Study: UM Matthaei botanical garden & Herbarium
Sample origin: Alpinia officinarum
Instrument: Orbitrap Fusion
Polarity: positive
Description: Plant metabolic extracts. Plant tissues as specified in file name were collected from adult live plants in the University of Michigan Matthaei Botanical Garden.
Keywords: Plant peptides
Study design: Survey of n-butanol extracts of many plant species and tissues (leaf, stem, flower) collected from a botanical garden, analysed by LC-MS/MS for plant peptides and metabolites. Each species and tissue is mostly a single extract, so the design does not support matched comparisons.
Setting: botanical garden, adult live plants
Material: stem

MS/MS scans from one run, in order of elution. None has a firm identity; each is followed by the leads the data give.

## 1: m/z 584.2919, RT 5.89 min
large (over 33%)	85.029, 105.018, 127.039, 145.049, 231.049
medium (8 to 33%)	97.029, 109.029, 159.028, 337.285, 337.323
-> Small ions: 127.039 C6H7O3+, 109.029 C6H5O2+, 105.018 C3H5O4+, 97.029 C5H5O2+, 85.029 C4H5O2+.

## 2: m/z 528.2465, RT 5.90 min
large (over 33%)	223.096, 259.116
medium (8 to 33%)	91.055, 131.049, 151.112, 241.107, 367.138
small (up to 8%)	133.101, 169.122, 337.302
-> Small ions: 169.122 C10H17O2+, 151.112 C10H15O+, 133.101 C10H13+, 91.055 C7H7+.

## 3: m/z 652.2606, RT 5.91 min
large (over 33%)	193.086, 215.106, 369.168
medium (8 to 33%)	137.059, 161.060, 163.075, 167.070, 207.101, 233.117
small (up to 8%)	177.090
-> Tentative formulas, best first: C31H42NO14+ 0.27.

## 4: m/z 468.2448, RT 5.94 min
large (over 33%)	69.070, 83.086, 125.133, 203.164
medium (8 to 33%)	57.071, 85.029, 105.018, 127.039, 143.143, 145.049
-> Small ions: 145.049 C6H9O4+, 143.143 C9H19O+, 127.039 C6H7O3+, 125.133 C9H17+, 105.018 C3H5O4+, 85.029 C4H5O2+, 83.086 C6H11+, 69.070 C5H9+. Tentative formulas, best first: C20H38NO11+ 0.23.

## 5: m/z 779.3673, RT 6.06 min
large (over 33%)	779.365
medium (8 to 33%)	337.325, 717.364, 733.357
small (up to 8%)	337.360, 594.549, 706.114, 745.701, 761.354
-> The ion is C34H60NaO18+. This ion alone may not settle the call.

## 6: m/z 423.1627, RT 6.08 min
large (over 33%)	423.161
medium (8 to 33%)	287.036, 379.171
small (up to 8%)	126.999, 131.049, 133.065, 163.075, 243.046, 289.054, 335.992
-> Likely formula C19H28O9 ([M+Na]+, ion C19H28NaO9+). This scan alone may not settle the call.
Annotated peaks: 423.161 precursor | 379.171 C18H28NaO7+ loss of CO2 | 289.054 C9H14NaO9+ loss of C10H14 | 163.075 C10H11O2+ | 133.065 C9H9O+ | 131.049 C9H7O+

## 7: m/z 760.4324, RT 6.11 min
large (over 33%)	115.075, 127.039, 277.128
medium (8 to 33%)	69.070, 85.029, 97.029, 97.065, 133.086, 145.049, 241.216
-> Tentatively CCCC(O)CC(=O)OC1C(OC2C(CO)OC(OCC(O)CCCCCCCCCCCCC(O)C(=O)O)C(O)C2O)OC(CO)C(O)C1O or a related isomer (C34H62O17, [M+NH4]+). Likely class: Saccharolipids.
Annotated peaks: 277.128 C12H21O7+ | 241.216 C15H29O2+ | 145.049 C6H9O4+ | 133.086 C6H13O3+ | 127.039 C6H7O3+ | 115.075 C6H11O2+ | 97.065 C6H9O+ | 97.029 C5H5O2+ | 85.029 C4H5O2+ | 69.070 C5H9+

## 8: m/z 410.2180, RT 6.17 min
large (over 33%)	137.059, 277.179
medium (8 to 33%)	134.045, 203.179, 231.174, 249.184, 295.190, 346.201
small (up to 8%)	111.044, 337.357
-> Small ions: 111.044 C6H7O2+. Tentative formulas, best first: C21H32NO7+ 0.28.

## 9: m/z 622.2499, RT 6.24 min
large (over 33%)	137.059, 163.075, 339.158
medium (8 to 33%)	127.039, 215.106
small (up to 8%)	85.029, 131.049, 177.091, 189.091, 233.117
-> Likely formula C30H36O13 ([M+NH4]+, ion C30H40NO13+).
Annotated peaks: 339.158 C21H23O4+ | 233.117 C14H17O3+ | 215.106 C14H15O2+ | 189.091 C12H13O2+ | 177.091 C11H13O2+ | 163.075 C10H11O2+ | 137.059 C8H9O2+ | 131.049 C9H7O+ | 127.039 C6H7O3+ | 85.029 C4H5O2+

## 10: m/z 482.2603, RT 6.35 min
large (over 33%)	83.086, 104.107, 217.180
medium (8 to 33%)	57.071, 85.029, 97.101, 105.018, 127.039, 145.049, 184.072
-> Small ions: 127.039 C6H7O3+, 105.018 C3H5O4+, 104.107 C5H14NO+, 97.101 C7H13+, 85.029 C4H5O2+, 83.086 C6H11+. Tentative formulas, best first: C21H40NO11+ 0.16.

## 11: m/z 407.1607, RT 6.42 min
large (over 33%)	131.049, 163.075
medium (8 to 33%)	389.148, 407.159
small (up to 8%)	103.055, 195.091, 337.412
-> Tentative formulas, best first: C23H23N2O5+ 0.30.

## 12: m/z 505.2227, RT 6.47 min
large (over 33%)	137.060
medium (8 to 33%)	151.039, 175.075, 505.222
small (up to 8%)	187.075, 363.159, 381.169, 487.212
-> Best ion formula, uncertain: C30H33O7+.
Annotated peaks: 505.222 precursor | 487.212 C30H31O6+ loss of H2O | 381.169 C23H25O5+ loss of C7H8O2 | 363.159 C23H23O4+ loss of C7H10O3 | 187.075 C12H11O2+ | 175.075 C11H11O2+ | 151.039 C8H7O3+ | 137.060 C8H9O2+

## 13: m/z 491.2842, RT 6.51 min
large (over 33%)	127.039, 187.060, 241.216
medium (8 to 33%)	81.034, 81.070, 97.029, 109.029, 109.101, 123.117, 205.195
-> Likely formula C24H42O10 ([M+H]+, ion C24H43O10+).
Annotated peaks: 241.216 C15H29O2+ | 205.195 C15H25+ | 187.060 C8H11O5+ | 127.039 C6H7O3+ | 123.117 C9H15+ | 109.101 C8H13+ | 109.029 C6H5O2+ | 97.029 C5H5O2+ | 81.070 C6H9+ | 81.034 C5H5O+

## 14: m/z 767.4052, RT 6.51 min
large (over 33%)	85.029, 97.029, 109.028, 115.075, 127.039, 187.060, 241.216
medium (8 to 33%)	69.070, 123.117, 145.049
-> Best ion formula, uncertain: C36H63O17+.
Annotated peaks: 241.216 C15H29O2+ | 187.060 C8H11O5+ | 145.049 C6H9O4+ | 127.039 C6H7O3+ | 123.117 C9H15+ | 115.075 C6H11O2+ | 109.028 C6H5O2+ | 97.029 C5H5O2+ | 85.029 C4H5O2+ | 69.070 C5H9+

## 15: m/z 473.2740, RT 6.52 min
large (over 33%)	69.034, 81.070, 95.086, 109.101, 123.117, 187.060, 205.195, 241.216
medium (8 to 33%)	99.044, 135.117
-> Best ion formula, uncertain: C24H41O9+.
Annotated peaks: 241.216 C15H29O2+ | 205.195 C15H25+ | 187.060 C8H11O5+ | 135.117 C10H15+ | 123.117 C9H15+ | 109.101 C8H13+ | 99.044 C5H7O2+ | 95.086 C7H11+ | 81.070 C6H9+ | 69.034 C4H5O+
